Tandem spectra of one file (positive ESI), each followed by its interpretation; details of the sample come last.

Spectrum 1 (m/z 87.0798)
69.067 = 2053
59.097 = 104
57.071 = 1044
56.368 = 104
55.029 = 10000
Composition C5H11O+; not identified further. This scan alone may not settle the call. Some main peaks are unassigned, so the spectrum may be mixed. RT 813 s.

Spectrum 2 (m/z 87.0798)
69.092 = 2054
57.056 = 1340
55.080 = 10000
Ion formula probably C5H11O+. This scan alone may not settle the call. Some main peaks are unassigned, so the spectrum may be mixed. RT 814 s.

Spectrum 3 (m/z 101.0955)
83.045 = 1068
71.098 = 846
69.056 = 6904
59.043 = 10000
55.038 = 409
Ion formula probably C6H13O+. This scan alone may not settle the call. Some main peaks are unassigned, so the spectrum may be mixed. RT 815 s.

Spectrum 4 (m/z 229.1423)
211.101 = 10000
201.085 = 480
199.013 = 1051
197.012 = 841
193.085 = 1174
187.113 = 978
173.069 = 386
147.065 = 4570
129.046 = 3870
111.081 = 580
Ion formula probably C12H21O4+. This scan alone may not settle the call. Some main peaks are unassigned, so the spectrum may be mixed. RT 817 s.

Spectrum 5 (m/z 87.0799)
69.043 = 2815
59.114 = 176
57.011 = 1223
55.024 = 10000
Ion formula probably C5H11O+. Some main peaks are unassigned, so the spectrum may be mixed. RT 824 s.

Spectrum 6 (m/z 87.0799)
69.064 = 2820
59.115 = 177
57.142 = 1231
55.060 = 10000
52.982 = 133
Composition C5H11O+; not identified further. This scan alone may not settle the call. Some main peaks are unassigned, so the spectrum may be mixed. RT 826 s.

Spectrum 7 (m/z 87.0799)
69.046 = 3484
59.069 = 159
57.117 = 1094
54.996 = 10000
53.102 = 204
Ion formula probably C5H11O+. This scan alone may not settle the call. Some main peaks are unassigned, so the spectrum may be mixed. RT 827 s.

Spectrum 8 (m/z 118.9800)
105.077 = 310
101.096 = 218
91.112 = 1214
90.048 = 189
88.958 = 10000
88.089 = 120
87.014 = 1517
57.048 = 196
Reads as inorganic or metal-containing ion. RT 827 s.

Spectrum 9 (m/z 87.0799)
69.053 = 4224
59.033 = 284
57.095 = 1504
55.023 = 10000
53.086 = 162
Ion formula probably C5H11O+. This scan alone may not settle the call. Some main peaks are unassigned, so the spectrum may be mixed. RT 834 s.

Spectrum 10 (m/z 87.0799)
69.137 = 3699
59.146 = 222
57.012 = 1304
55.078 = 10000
Ion formula probably C5H11O+. This scan alone may not settle the call. Some main peaks are unassigned, so the spectrum may be mixed. RT 836 s.

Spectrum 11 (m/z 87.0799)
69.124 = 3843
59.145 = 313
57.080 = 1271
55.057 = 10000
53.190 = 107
Ion formula probably C5H11O+. This scan alone may not settle the call. Some main peaks are unassigned, so the spectrum may be mixed. RT 837 s.

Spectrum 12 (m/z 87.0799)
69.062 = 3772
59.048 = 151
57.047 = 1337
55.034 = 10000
Ion formula probably C5H11O+. This scan alone may not settle the call. Some main peaks are unassigned, so the spectrum may be mixed. RT 839 s.

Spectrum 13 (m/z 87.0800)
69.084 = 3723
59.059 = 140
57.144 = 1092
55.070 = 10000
Ion formula probably C5H11O+. This scan alone may not settle the call. Some main peaks are unassigned, so the spectrum may be mixed. RT 841 s.

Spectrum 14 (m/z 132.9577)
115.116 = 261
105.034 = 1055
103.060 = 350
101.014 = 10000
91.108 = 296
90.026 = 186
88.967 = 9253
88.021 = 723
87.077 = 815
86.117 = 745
Reads as inorganic or metal-containing ion. This scan alone may not settle the call. RT 848 s.

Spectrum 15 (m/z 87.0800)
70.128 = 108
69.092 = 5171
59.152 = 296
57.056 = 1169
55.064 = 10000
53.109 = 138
Ion formula probably C5H11O+. Some main peaks are unassigned, so the spectrum may be mixed. RT 851 s.

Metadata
Species: Homo sapiens
Acquired on: LTQ Orbitrap Velos (Thermo Scientific)
Preparation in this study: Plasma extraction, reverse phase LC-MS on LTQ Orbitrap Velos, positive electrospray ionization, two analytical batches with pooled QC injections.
Material: maternal plasma
Data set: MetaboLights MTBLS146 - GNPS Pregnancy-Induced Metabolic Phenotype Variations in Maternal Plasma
